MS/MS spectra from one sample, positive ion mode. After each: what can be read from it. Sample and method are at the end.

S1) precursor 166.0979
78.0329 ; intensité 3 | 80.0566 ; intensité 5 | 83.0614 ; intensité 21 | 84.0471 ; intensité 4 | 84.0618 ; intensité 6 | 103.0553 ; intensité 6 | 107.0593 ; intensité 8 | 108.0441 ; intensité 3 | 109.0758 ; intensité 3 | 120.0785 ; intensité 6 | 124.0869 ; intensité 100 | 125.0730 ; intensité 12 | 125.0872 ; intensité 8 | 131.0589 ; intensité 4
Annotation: Likely formula C8H11N3O ([M+H]+, ion C8H12N3O+). Elutes at 5.5 min.
Peak formulas, by exact mass: 124.0869 C6H10N3+ loss of C2H2O; 107.0593 C6H7N2+ loss of C2H5NO; 83.0614 C4H7N2+ loss of C4H5NO
Structure candidates for C8H11N3O [M+H]+, most likely first: 0.09 N-(2,5-dimethylpyrimidin-4-yl)acetamide, CC(=O)Nc1nc(C)ncc1C (in silico); 0.04 CC(=O)Nc1cnc(C)nc1C (in silico); 0.04 CC(=O)Nc1nc(C)cnc1C (in silico); 0.83 none of these

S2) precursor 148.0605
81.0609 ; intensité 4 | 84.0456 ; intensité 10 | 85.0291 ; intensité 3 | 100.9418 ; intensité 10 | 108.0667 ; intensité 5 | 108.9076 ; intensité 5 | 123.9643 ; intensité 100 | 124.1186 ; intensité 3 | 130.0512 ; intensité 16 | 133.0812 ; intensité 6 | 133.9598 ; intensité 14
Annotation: Composition C5H10NO4+; not identified further. Much of the strong signal is not assigned to this ion. Elutes at 5.2 min.

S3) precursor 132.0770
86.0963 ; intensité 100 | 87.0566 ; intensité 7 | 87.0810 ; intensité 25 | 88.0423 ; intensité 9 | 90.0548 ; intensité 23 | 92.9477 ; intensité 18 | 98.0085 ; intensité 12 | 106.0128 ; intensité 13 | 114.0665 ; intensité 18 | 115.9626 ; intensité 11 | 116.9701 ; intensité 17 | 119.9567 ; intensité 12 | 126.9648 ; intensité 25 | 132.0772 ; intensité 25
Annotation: Composition C4H10N3O2+; not identified further. This scan alone may not settle the call. Much of the strong signal is not assigned to this ion. Elutes at 4.9 min.

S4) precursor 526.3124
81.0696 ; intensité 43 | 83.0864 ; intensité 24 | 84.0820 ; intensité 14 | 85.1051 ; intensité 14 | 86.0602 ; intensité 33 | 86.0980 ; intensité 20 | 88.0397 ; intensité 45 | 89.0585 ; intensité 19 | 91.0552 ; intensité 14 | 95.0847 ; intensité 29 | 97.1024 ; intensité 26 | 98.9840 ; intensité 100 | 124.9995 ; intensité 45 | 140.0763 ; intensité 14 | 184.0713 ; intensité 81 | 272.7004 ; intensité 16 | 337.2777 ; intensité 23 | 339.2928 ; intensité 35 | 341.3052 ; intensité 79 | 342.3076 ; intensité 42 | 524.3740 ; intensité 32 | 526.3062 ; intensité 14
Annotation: Likely the lipid LPS 18:0 (C24H48NO9P, [M+H]+). This scan alone may not settle the call. Elutes at 4.7 min.
Peak formulas, by exact mass: 341.3052 C21H41O3+; 124.9995 C2H6O4P+; 98.9840 H4O4P+; 97.1024 C7H13+; 95.0847 C7H11+; 91.0552 C7H7+; 89.0585 C4H9O2+; 88.0397 C3H6NO2+; 86.0980 C5H12N+; 86.0602 C4H8NO+; 84.0820 C5H10N+; 83.0864 C6H11+; 81.0696 C6H9+

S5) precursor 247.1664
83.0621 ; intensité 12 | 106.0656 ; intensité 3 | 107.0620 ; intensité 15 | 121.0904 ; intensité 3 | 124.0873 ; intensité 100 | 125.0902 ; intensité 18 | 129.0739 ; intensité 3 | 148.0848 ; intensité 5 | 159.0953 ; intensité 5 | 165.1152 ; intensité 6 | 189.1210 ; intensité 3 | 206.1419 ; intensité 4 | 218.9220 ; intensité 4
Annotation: Composition C12H19N6+; not identified further. This scan alone may not settle the call. Elutes at 5.5 min.
Peak formulas, by exact mass: 124.0873 C6H10N3+

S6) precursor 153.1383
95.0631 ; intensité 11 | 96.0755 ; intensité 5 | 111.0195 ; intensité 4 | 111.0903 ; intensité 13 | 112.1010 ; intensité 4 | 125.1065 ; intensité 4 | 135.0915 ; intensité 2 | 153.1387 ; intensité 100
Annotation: Composition C9H17N2+; not identified further. This scan alone may not settle the call. Elutes at 5.5 min.

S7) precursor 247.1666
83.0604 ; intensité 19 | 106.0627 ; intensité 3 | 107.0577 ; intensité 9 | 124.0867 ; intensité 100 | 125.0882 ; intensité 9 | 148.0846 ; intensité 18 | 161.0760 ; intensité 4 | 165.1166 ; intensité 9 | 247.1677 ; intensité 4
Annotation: Composition C12H19N6+; not identified further. This scan alone may not settle the call. Elutes at 6.0 min.
Peak formulas, by exact mass: 247.1677 precursor; 124.0867 C6H10N3+; 83.0604 C4H7N2+

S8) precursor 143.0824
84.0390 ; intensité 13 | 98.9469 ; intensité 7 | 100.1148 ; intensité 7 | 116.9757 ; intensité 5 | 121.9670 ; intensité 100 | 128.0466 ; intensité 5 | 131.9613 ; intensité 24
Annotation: Composition C6H11N2O2+; not identified further. This scan alone may not settle the call. Much of the strong signal is not assigned to this ion. Elutes at 5.3 min.

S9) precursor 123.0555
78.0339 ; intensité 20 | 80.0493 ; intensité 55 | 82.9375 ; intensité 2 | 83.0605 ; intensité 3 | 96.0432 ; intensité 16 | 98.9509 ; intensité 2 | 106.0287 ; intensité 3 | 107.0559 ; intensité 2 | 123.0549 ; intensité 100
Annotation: [M+H]+ of C6H6N2O, probably Nicotinamide, NC(=O)c1cccnc1. Class: Pyridines and derivatives. Elutes at 5.9 min.
Peak formulas, by exact mass: 123.0549 precursor; 106.0287 C6H4NO+ loss of NH3; 96.0432 C5H6NO+ loss of HCN; 80.0493 C5H6N+ loss of HNCO; 78.0339 C5H4N+ loss of CH3NO
Structure candidates for C6H6N2O [M+H]+, most likely first: 0.90 Nicotinamide, NC(=O)c1cccnc1; 0.10 none of these

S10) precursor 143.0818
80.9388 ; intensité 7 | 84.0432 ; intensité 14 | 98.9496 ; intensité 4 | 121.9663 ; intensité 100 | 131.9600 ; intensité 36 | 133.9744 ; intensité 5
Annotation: Best ion formula, uncertain: C6H11N2O2+. Much of the strong signal is not assigned to this ion. Elutes at 5.8 min.

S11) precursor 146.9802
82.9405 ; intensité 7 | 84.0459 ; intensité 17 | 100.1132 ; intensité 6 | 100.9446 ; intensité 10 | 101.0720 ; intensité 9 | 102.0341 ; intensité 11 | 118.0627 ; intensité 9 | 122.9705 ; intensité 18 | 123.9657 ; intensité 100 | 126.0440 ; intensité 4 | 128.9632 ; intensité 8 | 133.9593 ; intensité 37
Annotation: Likely inorganic or metal-containing ion. Elutes at 4.9 min.

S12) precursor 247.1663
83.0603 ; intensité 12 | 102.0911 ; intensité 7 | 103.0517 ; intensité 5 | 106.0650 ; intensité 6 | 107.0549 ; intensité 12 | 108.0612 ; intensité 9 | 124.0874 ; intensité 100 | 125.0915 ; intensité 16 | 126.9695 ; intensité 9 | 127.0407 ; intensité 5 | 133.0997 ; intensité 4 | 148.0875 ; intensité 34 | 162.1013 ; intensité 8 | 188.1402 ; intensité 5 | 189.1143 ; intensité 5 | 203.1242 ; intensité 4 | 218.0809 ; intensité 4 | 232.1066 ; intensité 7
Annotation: Best ion formula, uncertain: C12H19N6+. Elutes at 4.9 min.
Peak formulas, by exact mass: 189.1143 C10H13N4+ loss of C2H6N2; 162.1013 C9H12N3+ loss of C3H7N3; 148.0875 C8H10N3+ loss of C4H9N3; 124.0874 C6H10N3+; 106.0650 C7H8N+; 83.0603 C4H7N2+

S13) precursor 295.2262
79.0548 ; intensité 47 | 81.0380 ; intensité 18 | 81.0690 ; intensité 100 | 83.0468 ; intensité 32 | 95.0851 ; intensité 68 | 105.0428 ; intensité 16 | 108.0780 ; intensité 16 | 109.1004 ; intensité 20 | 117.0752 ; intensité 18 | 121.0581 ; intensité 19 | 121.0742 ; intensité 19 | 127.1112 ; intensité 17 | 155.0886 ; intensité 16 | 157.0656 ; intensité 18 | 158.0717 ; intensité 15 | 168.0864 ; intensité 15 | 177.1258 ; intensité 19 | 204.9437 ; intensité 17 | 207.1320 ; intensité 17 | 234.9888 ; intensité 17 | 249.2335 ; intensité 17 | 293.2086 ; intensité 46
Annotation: Composition C18H31O3+; not identified further. Elutes at 4.8 min.

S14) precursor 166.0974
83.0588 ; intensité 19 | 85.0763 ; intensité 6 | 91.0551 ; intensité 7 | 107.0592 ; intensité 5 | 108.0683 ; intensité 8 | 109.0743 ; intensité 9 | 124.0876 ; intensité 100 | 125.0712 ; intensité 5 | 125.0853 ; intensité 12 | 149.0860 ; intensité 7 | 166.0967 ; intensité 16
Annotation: Likely formula C8H11N3O ([M+H]+, ion C8H12N3O+). Elutes at 5.0 min.
Peak formulas, by exact mass: 166.0967 precursor; 125.0712 C6H9N2O+ loss of C2H3N; 124.0876 C6H10N3+ loss of C2H2O; 109.0743 C6H9N2+ loss of C2H3NO; 107.0592 C6H7N2+ loss of C2H5NO; 91.0551 C7H7+ loss of CH5N3O; 85.0763 C4H9N2+ loss of C4H3NO; 83.0588 C4H7N2+ loss of C4H5NO
Structure candidates for C8H11N3O [M+H]+, most likely first: 0.09 N-(2,5-dimethylpyrimidin-4-yl)acetamide, CC(=O)Nc1nc(C)ncc1C (in silico); 0.04 CC(=O)Nc1cnc(C)nc1C (in silico); 0.04 CC(=O)Nc1nc(C)cnc1C (in silico); 0.83 none of these

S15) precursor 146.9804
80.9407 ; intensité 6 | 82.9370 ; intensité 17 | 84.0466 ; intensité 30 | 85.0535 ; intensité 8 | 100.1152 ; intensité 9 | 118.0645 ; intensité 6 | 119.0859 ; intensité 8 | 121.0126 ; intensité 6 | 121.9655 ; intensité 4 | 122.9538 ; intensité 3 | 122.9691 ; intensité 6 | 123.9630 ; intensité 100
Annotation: Likely inorganic or metal-containing ion. This scan alone may not settle the call. Elutes at 5.5 min.

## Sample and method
Source: Mus musculus
Instrument: maXis
Material: heart tissue
Health: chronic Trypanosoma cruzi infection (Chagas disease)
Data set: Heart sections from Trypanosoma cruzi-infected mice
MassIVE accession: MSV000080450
